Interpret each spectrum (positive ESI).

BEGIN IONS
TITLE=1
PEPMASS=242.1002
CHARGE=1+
70.0659 5 C4H8N+
72.0814 2 C4H10N+
76.0402 5 C2H6NO2+
81.0343 3 C5H5O+
84.0817 5 C5H10N+
86.0967 2 C5H12N+
98.9843 8
99.0450 4 C5H7O2+
104.1070 50 C5H14NO+
112.0377 9 C3H7NNaO2+
112.0506 33
127.0414 2
127.0518 8
128.0708 6 C6H10NO2+
153.0523 7 C6H10NaO3+ (C3H7NO2 lost)
172.9537 2
179.0512 4
224.0893 8 C9H15NNaO4+ (H2O lost)
242.0998 100 C9H17NNaO5+ (precursor)
END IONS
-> Likely pantothenic acid, CC(C)(CO)C(O)C(=O)NCCC(=O)O (C9H17NO5, [M+Na]+). Estimated probability 0.84. Elutes at 34 s.
Candidates for C9H17NO5 [M+Na]+, with the chance of each: pantothenic acid, CC(C)(CO)C(O)C(=O)NCCC(=O)O 0.84; something else 0.16

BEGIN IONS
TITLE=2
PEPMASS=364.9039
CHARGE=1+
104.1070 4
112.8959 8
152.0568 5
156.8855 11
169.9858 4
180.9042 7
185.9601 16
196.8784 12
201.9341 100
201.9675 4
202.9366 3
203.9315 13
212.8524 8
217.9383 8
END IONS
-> Likely inorganic or metal-containing ion. Estimated probability 0.80. Elutes at 20 s.

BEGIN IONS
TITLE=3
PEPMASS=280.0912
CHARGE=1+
86.0965 16 C5H12N+
104.1070 77 C5H14NO+ choline
105.1104 6
112.8958 30
150.0775 4
169.9858 8
196.8782 14
212.8521 25
221.0186 100 C5H11NaO6P+ (C3H9N lost)
222.0223 8
245.9539 4
280.0915 38 C8H20NNaO6P+ (precursor)
END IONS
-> Best structure, with high confidence: Glycero-3-phosphocholine, C[N+](C)(C)CCOP(=O)([O-])OCC(O)CO (C8H20NO6P, [M+Na]+). A better scan would help confirm this. Estimated probability 0.91. Elutes at 20 s.
Candidates for C8H20NO6P [M+Na]+, with the chance of each: Glycero-3-phosphocholine, C[N+](C)(C)CCOP(=O)([O-])OCC(O)CO 0.91; something else 0.09

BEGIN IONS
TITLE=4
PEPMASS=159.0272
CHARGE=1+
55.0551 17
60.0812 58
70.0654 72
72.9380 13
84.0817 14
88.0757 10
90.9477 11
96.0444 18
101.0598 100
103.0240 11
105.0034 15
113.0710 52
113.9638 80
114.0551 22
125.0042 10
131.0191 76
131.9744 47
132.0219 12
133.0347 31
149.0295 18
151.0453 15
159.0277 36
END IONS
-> Likely inorganic or metal-containing ion. A better scan would help confirm this. Estimated probability 0.69. Elutes at 24 s.

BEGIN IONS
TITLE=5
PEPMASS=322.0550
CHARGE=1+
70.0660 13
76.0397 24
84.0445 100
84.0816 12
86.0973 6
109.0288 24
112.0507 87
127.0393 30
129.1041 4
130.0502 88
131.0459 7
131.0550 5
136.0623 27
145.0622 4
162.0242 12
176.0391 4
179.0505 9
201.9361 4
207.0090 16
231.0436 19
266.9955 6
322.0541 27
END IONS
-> Low-mass fragments fit 130.0502 C5H8NO3+, 86.0973 C5H12N+, 84.0816 C5H10N+, 84.0445 C4H6NO+, 76.0397 C2H6NO2+, 70.0660 C4H8N+. No formula scored well. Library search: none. Elutes at 30 s.

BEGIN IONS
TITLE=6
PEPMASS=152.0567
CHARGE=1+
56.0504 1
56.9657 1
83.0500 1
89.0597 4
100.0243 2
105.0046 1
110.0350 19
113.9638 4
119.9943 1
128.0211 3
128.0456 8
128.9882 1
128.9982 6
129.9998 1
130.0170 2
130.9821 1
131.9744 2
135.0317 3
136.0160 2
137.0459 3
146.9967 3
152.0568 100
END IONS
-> Composition C5H6N5O+; not identified further. Elutes at 30 s.

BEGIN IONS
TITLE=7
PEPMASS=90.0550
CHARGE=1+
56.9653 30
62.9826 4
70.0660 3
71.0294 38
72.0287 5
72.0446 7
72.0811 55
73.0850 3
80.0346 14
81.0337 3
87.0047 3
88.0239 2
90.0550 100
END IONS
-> Composition C3H8NO2+; not identified further. May be an in-source fragment. Much of the strong signal is not assigned to this ion. Elutes at 19 s.

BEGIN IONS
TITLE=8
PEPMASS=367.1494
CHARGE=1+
85.0291 9 C4H5O2+
130.0668 19
136.0624 26 C7H8N2O+•
144.0810 51 C10H10N+
156.0807 44 C11H10N+
170.0626 23
184.0784 34
188.0714 42 C11H10NO2+
192.9835 17
202.0896 45
205.1008 17 C16H13+
212.0723 9
229.0968 69 C13H13N2O2+
230.0812 100 C13H12NO3+
231.0885 25 C13H13NO3+•
247.1077 52 C13H15N2O3+
254.0846 19
258.1169 19
314.1063 15
331.1334 9
332.1181 24
367.1505 31 C17H23N2O7+ (precursor)
END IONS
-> Likely 1-beta-D-Glucopyranosyl-L-tryptophan, NC(Cc1cn(C2OC(CO)C(O)C(O)C2O)c2ccccc12)C(=O)O or a close isomer (C17H22N2O7, [M+H]+). Estimated probability 0.73. Elutes at 32 s.
Candidates for C17H22N2O7 [M+H]+, with the chance of each: Tryptophan 2-C-mannoside, NC(Cc1c(C2OC(CO)C(O)C(O)C2O)[nH]c2ccccc12)C(=O)O 0.30; O=C(O)C1Cc2c([nH]c3ccccc23)C(C(O)C(O)C(O)C(O)CO)N1 0.12; 1-beta-D-Glucopyranosyl-L-tryptophan, NC(Cc1cn(C2OC(CO)C(O)C(O)C2O)c2ccccc12)C(=O)O 0.10; something else 0.48

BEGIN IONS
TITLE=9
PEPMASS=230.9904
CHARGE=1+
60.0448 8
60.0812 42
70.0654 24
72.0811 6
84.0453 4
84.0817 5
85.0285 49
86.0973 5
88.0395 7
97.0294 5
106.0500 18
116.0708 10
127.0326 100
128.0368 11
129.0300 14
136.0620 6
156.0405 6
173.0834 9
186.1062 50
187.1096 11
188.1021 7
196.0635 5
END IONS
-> No formula scored well. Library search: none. Elutes at 25 s.

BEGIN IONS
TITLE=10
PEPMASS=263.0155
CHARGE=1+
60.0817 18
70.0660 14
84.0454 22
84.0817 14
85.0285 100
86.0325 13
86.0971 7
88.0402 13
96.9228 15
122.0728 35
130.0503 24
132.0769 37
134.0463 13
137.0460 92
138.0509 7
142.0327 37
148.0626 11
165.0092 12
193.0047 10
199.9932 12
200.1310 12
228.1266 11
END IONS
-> Low-mass fragments fit 85.0285 C4H5O2+, 60.0817 C3H10N+. No formula scored well. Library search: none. Elutes at 25 s.

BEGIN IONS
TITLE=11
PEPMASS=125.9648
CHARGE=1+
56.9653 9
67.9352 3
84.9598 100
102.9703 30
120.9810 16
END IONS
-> Likely inorganic or metal-containing ion. Estimated probability 0.80. Elutes at 11 s.

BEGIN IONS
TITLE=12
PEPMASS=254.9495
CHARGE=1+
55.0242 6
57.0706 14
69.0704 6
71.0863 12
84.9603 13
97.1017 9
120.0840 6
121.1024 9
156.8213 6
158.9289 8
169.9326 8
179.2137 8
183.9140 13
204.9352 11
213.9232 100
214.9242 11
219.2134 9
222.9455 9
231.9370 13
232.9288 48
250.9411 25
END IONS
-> Probably not a sample metabolite as such: iron adduct ion, FeC4H9NO6S+. Estimated probability 0.72. Elutes at 11 s.

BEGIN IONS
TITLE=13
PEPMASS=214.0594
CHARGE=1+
62.0605 9 C2H8NO+
70.0654 7 C4H8N+
72.0810 4 C4H10N+
74.0061 6
84.0808 4
90.0550 100 C3H8NO2+
95.0604 5 C5H7N2+
125.0711 10 C6H9N2O+ (H4KNO2 lost)
126.0221 15
197.0921 5
214.0607 3 C6H13KN3O3+ (precursor)
END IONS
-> Tentatively Citrulline, NC(=O)NCCCC(N)C(=O)O (C6H13N3O3, [M+K]+). This spectrum alone may not be enough to confirm it. Estimated probability 0.53. Elutes at 22 s.
Candidates for C6H13N3O3 [M+K]+, with the chance of each: Citrulline, NC(=O)NCCCC(N)C(=O)O 0.53; something else 0.47

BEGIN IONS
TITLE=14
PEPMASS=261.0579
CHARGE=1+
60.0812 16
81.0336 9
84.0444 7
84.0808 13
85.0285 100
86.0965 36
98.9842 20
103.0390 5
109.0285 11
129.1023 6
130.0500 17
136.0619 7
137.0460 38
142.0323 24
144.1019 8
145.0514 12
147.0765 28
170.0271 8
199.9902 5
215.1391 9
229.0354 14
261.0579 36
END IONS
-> Low-mass fragments fit 130.0500 C5H8NO3+, 103.0390 C4H7O3+, 85.0285 C4H5O2+, 84.0444 C4H6NO+, 60.0812 C3H10N+. No formula scored well. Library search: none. Elutes at 26 s.

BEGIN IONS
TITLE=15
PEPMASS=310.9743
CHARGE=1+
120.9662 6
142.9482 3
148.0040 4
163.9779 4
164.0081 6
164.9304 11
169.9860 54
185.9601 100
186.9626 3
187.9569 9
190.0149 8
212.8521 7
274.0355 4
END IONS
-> Likely inorganic or metal-containing ion. Estimated probability 0.80. Elutes at 22 s.

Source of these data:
Organism or sample type: Mus musculus
Acquired on: Q-Exactive
Preparation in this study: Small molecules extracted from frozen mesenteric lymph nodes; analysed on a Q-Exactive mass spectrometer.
This injection: time: 6 weeks; genotype: LDLR knockout; medium: high-fat diet; material: mesenteric lymph node; latitude and longitude as deposited: 32.84 N, 117.26 W; treatment: room air control
Data set: Mouse Mesenteric Lymph Node Metabolites
Keywords: Mouse, Lymph Node
